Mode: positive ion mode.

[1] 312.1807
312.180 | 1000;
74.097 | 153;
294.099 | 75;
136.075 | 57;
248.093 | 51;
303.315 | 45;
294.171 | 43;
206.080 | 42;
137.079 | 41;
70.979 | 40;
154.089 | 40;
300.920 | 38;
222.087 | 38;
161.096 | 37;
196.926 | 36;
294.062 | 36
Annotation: Best ion formula, uncertain: C16H26NO5+. A better scan would help confirm this. Eluted at 69 s.

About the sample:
Source given for the study: environmental samples
Mass spectrometer: Q Exactive HF
Preparation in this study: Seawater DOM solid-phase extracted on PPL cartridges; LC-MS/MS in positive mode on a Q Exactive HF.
Setting: ocean cast 43
Extract: PPL solid-phase extraction
Material: seawater dissolved organic matter
Method: LC-MS/MS positive mode, Q Exactive HF
Dataset: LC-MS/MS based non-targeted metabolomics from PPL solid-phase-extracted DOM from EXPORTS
